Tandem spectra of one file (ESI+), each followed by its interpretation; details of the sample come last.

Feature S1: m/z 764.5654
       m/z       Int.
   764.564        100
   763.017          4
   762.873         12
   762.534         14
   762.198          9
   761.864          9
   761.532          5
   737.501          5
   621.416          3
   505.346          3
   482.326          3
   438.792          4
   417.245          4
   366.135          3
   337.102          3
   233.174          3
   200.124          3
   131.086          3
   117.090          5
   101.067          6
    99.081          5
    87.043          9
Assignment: The ion is C42H79NNaO9+. Another ion of the same compound would help confirm this. RT = 9.0 min

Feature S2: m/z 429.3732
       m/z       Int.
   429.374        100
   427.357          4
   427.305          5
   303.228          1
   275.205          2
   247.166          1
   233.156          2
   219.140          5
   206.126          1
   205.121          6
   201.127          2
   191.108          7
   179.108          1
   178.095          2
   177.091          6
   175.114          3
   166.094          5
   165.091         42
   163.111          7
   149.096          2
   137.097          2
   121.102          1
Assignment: The ion is C29H49O2+. A better scan would help confirm this. RT = 9.1 min.
Structure candidates for C29H48O2 [M+H]+, most likely first: 0.30 C=C(C)CCCC(C)CCCC(C)CCCC1(C)CCc2c(C)c(O)c(C)c(C)c2O1; 0.03 C=C(C)C(CCC(C)CCCC(C)C)CCC1(C)CCc2c(C)c(O)c(C)c(C)c2O1; 0.67 none of these
Peak assignments: 149.096 C10H13O+; 163.111 C11H15O+; 165.091 C10H13O2+; 177.091 C11H13O2+; 191.108 C12H15O2+; 201.127 C14H17O+; 429.374 C29H49O2+ (precursor)

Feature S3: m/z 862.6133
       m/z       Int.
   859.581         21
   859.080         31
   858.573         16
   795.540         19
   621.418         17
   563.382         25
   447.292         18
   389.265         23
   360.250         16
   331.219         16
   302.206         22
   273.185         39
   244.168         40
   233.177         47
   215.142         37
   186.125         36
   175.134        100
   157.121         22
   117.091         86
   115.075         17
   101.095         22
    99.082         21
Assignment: Fragments with one fitting formula: 117.091 C6H13O2+. No formula scored well. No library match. RT = 9.1 min

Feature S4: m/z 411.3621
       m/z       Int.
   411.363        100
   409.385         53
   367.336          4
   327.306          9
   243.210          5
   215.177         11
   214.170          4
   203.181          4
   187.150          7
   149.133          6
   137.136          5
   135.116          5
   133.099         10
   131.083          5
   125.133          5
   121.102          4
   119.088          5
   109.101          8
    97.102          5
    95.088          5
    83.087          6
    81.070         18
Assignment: The ion is C29H47O+. RT = 9.2 min

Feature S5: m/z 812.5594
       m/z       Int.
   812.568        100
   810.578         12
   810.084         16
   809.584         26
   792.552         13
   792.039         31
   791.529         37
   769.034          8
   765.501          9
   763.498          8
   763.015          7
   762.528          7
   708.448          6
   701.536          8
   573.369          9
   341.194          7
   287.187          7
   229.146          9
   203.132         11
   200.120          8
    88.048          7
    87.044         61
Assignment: Fragments with one fitting formula: 87.044 C4H7O2+. No formula scored well. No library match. RT = 9.0 min

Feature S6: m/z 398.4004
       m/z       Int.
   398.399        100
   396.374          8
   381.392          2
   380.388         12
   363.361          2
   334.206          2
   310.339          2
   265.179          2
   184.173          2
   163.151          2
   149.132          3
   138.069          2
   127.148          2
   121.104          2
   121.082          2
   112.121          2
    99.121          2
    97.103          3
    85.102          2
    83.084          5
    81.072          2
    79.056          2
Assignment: Best ion formula, uncertain: C25H52NO2+. A better scan would help confirm this. RT = 9.2 min

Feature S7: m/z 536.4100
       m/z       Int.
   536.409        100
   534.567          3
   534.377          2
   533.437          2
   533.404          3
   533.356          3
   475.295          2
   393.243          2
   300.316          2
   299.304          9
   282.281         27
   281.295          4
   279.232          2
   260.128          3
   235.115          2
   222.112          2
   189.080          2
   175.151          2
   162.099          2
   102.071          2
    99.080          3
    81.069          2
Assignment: Best ion formula, uncertain: C35H54NO3+. RT = 9.2 min

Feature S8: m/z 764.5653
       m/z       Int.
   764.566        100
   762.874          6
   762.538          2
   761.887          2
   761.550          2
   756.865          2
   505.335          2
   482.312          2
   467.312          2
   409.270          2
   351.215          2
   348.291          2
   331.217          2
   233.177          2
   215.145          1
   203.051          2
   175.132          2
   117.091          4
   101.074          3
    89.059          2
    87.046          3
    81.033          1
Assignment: Best ion formula, uncertain: C42H79NNaO9+. RT = 9.1 min

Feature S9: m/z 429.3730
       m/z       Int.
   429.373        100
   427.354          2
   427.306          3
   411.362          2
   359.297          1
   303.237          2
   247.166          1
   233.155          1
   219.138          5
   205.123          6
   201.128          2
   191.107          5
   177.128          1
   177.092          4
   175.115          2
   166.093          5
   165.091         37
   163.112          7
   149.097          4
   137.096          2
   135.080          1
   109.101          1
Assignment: Likely formula C29H48O2 ([M+H]+, ion C29H49O2+). RT = 9.1 min.
Structure candidates for C29H48O2 [M+H]+, most likely first: 0.30 C=C(C)CCCC(C)CCCC(C)CCCC1(C)CCc2c(C)c(O)c(C)c(C)c2O1; 0.03 C=C(C)C(CCC(C)CCCC(C)C)CCC1(C)CCc2c(C)c(O)c(C)c(C)c2O1; 0.67 none of these
Peak assignments: 137.096 C9H13O+; 149.097 C10H13O+; 163.112 C11H15O+; 165.091 C10H13O2+; 191.107 C12H15O2+; 201.128 C14H17O+; 205.123 C13H17O2+; 219.138 C14H19O2+; 411.362 C29H47O+ (H2O lost); 429.373 C29H49O2+ (precursor)

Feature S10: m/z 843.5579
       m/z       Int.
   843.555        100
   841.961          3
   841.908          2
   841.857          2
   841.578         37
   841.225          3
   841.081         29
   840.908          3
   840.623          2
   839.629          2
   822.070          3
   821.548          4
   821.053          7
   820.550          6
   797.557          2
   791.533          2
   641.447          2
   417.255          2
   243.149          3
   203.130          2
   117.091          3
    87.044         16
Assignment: Fragments with one fitting formula: 117.091 C6H13O2+, 87.044 C4H7O2+. No formula scored well. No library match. RT = 9.2 min

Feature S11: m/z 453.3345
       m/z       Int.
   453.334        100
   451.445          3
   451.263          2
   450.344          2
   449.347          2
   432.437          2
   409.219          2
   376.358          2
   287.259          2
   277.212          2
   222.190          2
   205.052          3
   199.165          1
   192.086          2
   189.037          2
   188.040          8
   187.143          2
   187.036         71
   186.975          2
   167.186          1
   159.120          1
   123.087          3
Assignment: Best ion formula, uncertain: C30H45O3+. A better scan would help confirm this. RT = 9.2 min

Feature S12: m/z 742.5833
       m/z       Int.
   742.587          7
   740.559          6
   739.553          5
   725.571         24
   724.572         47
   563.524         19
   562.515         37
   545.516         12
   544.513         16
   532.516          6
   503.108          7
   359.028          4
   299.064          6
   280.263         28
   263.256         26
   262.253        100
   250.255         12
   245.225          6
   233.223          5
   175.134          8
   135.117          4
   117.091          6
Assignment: Likely formula C42H79NO9 ([M+H]+, ion C42H80NO9+). A better scan would help confirm this. RT = 9.0 min.
Peak assignments: 117.091 C6H13O2+; 135.117 C10H15+; 262.253 C18H32N+; 280.263 C18H34NO+; 545.516 C33H69O5+ (C9H11NO4 lost); 724.572 C42H78NO8+ (H2O lost); 742.587 C42H80NO9+ (precursor)

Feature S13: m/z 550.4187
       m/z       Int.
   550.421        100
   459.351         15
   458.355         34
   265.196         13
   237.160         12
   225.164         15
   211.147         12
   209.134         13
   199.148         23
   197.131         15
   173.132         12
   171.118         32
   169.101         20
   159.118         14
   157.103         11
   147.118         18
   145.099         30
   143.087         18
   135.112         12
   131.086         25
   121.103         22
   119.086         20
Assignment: Fragments with one fitting formula: 173.132 C13H17+, 169.101 C13H13+, 135.112 C5H15N2O2+, 131.086 C10H11+. No formula scored well. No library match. RT = 9.3 min

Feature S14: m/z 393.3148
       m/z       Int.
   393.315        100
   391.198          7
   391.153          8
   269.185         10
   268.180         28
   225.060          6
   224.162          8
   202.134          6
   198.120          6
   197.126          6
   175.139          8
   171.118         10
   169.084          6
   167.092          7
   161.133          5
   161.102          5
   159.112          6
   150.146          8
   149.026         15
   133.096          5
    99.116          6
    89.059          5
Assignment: Best ion formula, uncertain: C28H41O+. A better scan would help confirm this. RT = 9.0 min

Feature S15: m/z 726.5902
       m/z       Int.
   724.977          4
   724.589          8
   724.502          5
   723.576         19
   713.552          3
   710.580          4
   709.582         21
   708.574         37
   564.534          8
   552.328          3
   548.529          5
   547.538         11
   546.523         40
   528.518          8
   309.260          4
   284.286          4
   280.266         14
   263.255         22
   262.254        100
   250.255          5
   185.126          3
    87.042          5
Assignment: Likely formula C42H79NO8 ([M+H]+, ion C42H80NO8+). A better scan would help confirm this. RT = 9.3 min.
Peak assignments: 262.254 C18H32N+; 546.523 C36H68NO2+ (C6H12O6 lost); 564.534 C36H70NO3+ (C6H10O5 lost)

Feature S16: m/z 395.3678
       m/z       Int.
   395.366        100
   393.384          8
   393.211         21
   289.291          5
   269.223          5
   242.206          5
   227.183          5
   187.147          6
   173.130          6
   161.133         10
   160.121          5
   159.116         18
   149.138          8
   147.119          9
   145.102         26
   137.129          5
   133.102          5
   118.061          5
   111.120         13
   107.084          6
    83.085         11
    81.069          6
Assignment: Best ion formula, uncertain: C29H47+. RT = 9.3 min

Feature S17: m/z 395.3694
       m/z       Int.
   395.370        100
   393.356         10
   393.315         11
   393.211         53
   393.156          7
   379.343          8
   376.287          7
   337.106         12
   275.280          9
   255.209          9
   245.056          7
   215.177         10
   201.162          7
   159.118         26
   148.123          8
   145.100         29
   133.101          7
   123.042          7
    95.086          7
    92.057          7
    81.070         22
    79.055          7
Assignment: Fragments with one fitting formula: 133.101 C10H13+, 95.086 C7H11+, 81.070 C6H9+. No formula scored well. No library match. RT = 9.1 min

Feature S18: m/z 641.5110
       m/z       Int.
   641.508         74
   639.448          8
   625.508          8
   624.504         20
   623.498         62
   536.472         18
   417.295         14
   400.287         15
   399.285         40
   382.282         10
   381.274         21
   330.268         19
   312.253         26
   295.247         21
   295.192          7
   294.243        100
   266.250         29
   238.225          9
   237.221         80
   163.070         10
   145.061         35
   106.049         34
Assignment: Likely formula C36H68N2O7 ([M+H]+, ion C36H69N2O7+). Class: Carboxylic acids and derivatives. RT = 9.2 min.
Structure candidates for C36H68N2O7 [M+H]+, most likely first: 0.14 Topostin D (D640), CCCCCCCCCCCCCC(CC(=O)NCC(=O)NC(CO)C(=O)O)OC(=O)CCCCCCCCCCCC(C)C; 0.14 CC(C)CCCCCCCCCCCC(=O)OC(CCCCCCCCCCC(C)C)CC(=O)NCC(=O)NC(CO)C(=O)O; 0.04 NAGlySer 15:0/16:0, CCCCCCCCCCCCCCC(=O)OC(CCCCCCCC)CCCCCCC(=O)NCC(=O)NC(CO)C(=O)O; 0.68 none of these
Peak assignments: 106.049 C3H8NO3+; 145.061 C5H9N2O3+; 237.221 C16H29O+; 294.243 C18H32NO2+; 295.192 C17H27O4+; 312.253 C18H34NO3+; 381.274 C21H37N2O4+; 399.285 C21H39N2O5+; 417.295 C21H41N2O6+; 641.508 C36H69N2O7+ (precursor)

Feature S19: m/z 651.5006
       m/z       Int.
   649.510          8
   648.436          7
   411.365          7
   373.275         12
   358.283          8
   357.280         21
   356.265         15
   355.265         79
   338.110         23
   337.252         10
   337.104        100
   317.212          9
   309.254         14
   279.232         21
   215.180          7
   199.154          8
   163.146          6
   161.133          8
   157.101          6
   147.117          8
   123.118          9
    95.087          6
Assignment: Fragments with one fitting formula: 157.101 C12H13+, 147.117 C11H15+. No formula scored well. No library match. RT = 9.0 min

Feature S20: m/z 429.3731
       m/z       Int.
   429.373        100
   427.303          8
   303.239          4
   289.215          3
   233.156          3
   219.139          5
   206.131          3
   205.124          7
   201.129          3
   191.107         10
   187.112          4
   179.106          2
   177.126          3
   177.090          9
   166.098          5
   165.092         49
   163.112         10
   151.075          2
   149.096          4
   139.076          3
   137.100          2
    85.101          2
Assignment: The ion is C29H49O2+. A better scan would help confirm this. RT = 9.1 min

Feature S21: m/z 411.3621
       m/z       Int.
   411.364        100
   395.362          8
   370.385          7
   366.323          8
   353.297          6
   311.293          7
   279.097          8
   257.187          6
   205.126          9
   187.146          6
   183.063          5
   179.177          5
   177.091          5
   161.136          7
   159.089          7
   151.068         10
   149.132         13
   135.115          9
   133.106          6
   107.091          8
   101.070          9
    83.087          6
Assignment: Best ion formula, uncertain: C29H47O+. RT = 9.0 min

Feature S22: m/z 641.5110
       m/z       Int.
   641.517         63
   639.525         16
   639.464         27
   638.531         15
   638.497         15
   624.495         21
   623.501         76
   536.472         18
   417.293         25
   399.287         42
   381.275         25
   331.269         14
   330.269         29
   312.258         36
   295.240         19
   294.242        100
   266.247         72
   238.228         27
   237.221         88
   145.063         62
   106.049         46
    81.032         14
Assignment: Losses from the precursor: H2O to 623.501. No formula scored well. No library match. RT = 9.2 min

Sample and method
Source: Homo sapiens
MS platform: maXis
Study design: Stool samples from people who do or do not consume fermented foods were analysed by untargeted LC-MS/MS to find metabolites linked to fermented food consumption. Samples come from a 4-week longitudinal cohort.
Sample: material: feces
Study: Danone fermentation study
Accession: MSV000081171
